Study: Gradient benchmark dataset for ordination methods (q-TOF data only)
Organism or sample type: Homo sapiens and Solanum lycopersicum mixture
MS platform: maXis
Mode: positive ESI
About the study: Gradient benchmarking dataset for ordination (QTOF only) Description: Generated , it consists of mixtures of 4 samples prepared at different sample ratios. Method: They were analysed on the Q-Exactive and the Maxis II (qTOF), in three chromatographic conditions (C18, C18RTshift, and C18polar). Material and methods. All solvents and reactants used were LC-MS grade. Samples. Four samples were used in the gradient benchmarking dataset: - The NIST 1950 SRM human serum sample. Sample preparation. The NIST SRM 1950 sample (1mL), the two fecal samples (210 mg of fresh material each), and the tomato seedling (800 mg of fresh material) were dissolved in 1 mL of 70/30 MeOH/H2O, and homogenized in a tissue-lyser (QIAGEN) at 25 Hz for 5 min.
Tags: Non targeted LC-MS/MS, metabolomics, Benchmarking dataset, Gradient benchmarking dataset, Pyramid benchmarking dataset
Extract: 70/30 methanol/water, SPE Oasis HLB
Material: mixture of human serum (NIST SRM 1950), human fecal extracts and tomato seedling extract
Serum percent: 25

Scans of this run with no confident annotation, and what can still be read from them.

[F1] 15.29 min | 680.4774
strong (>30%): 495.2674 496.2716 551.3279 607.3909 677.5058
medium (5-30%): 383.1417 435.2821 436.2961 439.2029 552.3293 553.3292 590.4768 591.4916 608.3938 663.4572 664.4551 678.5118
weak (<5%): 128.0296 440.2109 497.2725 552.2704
Likely Tris(2,4-di-tert-butylphenyl)phosphate, CC(C)(C)c1ccc(OP(=O)(Oc2ccc(C(C)(C)C)cc2C(C)(C)C)Oc2ccc(C(C)(C)C)cc2C(C)(C)C)c(C(C)(C)C)c1 (C42H63O4P, [M+NH4]+). (p = 0.78).
Peak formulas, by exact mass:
  663.4572 C42H64O4P+ (NH3 lost)
  607.3909 C38H56O4P+ (C4H11N lost)
  551.3279 C34H48O4P+
  495.2674 C30H40O4P+
  439.2029 C26H32O4P+
  436.2961 C25H43NO3P+
  383.1417 C22H24O4P+
Chance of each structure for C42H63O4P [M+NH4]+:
  Tris(2,4-di-tert-butylphenyl)phosphate, CC(C)(C)c1ccc(OP(=O)(Oc2ccc(C(C)(C)C)cc2C(C)(C)C)Oc2ccc(C(C)(C)C)cc2C(C)(C)C)c(C(C)(C)C)c1: 0.78
  something else: 0.22

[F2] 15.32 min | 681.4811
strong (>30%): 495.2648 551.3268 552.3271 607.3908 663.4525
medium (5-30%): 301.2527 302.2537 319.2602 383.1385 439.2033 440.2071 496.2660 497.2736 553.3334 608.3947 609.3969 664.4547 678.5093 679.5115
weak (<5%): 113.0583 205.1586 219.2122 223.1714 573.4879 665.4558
Likely Tris(2,4-di-tert-butylphenyl)phosphate, CC(C)(C)c1ccc(OP(=O)(Oc2ccc(C(C)(C)C)cc2C(C)(C)C)Oc2ccc(C(C)(C)C)cc2C(C)(C)C)c(C(C)(C)C)c1 (C42H63O4P, [M+NH4]+). Class: Organic phosphoric acids and derivatives. What was isolated is the M+1 isotope of that ion. (p = 0.74)

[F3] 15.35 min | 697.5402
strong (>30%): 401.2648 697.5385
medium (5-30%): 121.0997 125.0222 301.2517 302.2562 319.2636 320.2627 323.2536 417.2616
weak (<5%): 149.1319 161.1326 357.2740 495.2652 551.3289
Ion formula probably C42H74NaO6+. Another ion of the same compound would help confirm this.

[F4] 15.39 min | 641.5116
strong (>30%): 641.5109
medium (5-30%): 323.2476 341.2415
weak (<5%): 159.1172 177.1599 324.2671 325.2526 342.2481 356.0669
Ion formula probably C36H69N2O7+. Another ion of the same compound would help confirm this.

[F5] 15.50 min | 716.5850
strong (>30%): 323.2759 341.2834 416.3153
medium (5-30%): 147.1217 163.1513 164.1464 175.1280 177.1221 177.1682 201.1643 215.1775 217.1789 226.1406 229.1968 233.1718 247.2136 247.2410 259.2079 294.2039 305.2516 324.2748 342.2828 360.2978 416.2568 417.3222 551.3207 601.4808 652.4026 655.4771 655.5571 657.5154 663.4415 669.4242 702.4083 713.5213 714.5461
C44H78NO6+; most likely C44H77NO6 as [M+H]+. No structure assigned. A better scan would help confirm this. (p = 0.81).
Peak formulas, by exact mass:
  601.4808 C38H65O5+
  417.3222 C23H45O6+
  416.3153 C26H42NO3+
  341.2834 C24H37O+
  201.1643 C15H21+
Chance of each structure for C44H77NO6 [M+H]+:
  CCCCCCC(O)CCCCCCCCCCC(=O)OC1CCC2(C)C(CCC3C2CCC2(C)C(C(C)CCC(=O)NCC(=O)O)CCC32)C1 (in silico): 0.14
  something else: 0.86

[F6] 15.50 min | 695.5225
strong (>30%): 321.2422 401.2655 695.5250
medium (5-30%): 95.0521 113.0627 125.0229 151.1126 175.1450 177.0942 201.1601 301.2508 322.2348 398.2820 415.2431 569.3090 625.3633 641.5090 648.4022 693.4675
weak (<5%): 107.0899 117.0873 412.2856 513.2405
C42H72NaO6+; most likely C42H72O6 as [M+Na]+. No structure assigned. Another ion of the same compound would help confirm this. (p = 0.71).
Peak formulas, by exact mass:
  695.5250 C42H72NaO6+ precursor
  401.2655 C23H38NaO4+
  321.2422 C20H33O3+
  301.2508 C19H34NaO+
  151.1126 C10H15O+
  125.0229 C6H5O3+

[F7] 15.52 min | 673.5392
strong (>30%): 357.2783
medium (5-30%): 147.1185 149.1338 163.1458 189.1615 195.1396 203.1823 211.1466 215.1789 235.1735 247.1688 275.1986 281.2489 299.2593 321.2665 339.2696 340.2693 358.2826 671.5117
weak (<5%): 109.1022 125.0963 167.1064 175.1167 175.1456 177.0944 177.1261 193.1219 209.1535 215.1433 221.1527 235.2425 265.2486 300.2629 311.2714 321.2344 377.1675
C42H73O6+; most likely C42H72O6 as [M+H]+. No structure assigned. A better scan would help confirm this. (p = 0.71).
Peak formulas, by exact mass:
  357.2783 C24H37O2+
  339.2696 C24H35O+
  299.2593 C18H35O3+
  281.2489 C18H33O2+
  247.1688 C16H23O2+
  235.2425 C17H31+
  215.1789 C16H23+
  215.1433 C15H19O+
  209.1535 C13H21O2+
  167.1064 C10H15O2+
  109.1022 C8H13+

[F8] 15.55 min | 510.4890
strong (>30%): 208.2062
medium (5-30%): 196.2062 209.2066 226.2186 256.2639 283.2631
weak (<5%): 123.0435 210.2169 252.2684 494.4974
Likely the lipid Cer 32:1;O2 (C32H63NO3, [M+H]+). (p = 0.73).
Peak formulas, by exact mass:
  283.2631 C18H35O2+
  256.2639 C16H34NO+
  208.2062 C14H26N+
  196.2062 C13H26N+

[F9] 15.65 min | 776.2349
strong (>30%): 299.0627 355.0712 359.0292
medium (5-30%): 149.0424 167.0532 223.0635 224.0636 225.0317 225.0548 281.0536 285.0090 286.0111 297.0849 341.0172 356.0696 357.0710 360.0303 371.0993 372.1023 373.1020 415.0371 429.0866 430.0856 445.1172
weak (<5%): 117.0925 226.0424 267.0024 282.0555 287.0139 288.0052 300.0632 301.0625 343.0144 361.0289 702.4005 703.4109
Reads as siloxane background ion. (p = 0.95)

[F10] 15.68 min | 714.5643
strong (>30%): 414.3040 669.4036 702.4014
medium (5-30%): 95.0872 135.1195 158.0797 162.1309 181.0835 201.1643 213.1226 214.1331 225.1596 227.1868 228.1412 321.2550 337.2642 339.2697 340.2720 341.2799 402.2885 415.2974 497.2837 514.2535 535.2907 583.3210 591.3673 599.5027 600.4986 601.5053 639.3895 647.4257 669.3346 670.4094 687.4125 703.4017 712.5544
Ion formula probably C44H76NO6+. Some main peaks are unassigned, so the spectrum may be mixed.

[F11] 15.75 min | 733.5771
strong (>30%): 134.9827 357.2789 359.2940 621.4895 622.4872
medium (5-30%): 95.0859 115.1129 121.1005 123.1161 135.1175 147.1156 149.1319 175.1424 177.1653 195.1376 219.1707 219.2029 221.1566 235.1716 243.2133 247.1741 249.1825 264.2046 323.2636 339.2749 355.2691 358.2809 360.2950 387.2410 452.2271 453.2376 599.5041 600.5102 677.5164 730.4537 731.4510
Tentatively CCC=CCC=CCC=CCC=CCC=CCCCCCCCC(=O)OC1CCC2(C)C(CCC3C2CC(O)C2(C)C(C(C)CCC(=O)O)CCC32)C1 or a related isomer (C48H76O5, [M+H]+). (p = 0.50).
Peak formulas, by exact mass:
  677.5164 C44H69O5+ (C4H8 lost)
  621.4895 C41H65O4+
  599.5041 C39H67O4+
  359.2940 C24H39O2+
  357.2789 C24H37O2+
  195.1376 C12H19O2+
  149.1319 C11H17+
  135.1175 C10H15+
  123.1161 C9H15+
  121.1005 C9H13+
  95.0859 C7H11+
Chance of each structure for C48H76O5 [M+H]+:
  CCC=CCC=CCC=CCC=CCC=CCCCCCCCC(=O)OC1CCC2(C)C(CCC3C2CC(O)C2(C)C(C(C)CCC(=O)O)CCC32)C1: 0.40
  CCCCCCCCC=CCCCCCCCC1=C(c2c(O)cc(O)cc2CCCCCCCC=CCCCCCCCC)C(=O)C(C)=C(OC)C1=O: 0.08
  CCCCCCCCC=CCCCCCCCC1=C(c2c(CCCCCCCC=CCCCCCCCC)cc(O)c(C)c2O)C(O)=C(C)C(=O)C1=O: 0.06
  something else: 0.46

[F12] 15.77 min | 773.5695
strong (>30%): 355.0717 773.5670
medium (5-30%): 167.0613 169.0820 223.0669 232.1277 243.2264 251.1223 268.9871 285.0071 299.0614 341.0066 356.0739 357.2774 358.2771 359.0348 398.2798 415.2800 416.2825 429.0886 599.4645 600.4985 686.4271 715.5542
Ion formula probably C48H78NaO6+. Another ion of the same compound would help confirm this.

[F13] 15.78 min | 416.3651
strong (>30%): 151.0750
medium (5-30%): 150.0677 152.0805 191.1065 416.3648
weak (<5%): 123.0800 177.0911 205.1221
Formula candidates: C24H51NO2P+ (score 0.16, explains 67%).

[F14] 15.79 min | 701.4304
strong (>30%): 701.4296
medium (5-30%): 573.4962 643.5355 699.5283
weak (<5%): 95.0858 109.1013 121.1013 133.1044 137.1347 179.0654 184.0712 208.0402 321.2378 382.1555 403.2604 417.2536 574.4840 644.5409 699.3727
Small ions: 121.1013 C9H13+, 109.1013 C8H13+, 95.0858 C7H11+.

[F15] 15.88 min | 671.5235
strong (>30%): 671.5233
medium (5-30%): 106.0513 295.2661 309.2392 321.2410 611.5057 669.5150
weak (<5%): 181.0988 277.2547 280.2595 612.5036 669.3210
Ion formula probably C40H72NaO6+.

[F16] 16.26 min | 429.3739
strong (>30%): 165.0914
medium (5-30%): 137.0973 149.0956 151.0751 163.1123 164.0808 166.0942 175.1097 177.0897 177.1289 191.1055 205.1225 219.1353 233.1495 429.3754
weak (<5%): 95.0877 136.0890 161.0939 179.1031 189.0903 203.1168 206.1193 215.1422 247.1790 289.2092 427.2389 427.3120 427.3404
Ion formula C29H49O2+; adduct and structure open. A better scan would help confirm this. (p = 0.94).
Peak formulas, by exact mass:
  429.3754 C29H49O2+ precursor
  205.1225 C13H17O2+
  165.0914 C10H13O2+
  163.1123 C11H15O+
  151.0751 C9H11O2+
  149.0956 C10H13O+
Chance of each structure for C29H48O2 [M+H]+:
  C=C(C)CCCC(C)CCCC(C)CCCC1(C)CCc2c(C)c(O)c(C)c(C)c2O1: 0.30
  C=C(C)C(CCC(C)CCCC(C)C)CCC1(C)CCc2c(C)c(O)c(C)c(C)c2O1: 0.03
  something else: 0.67
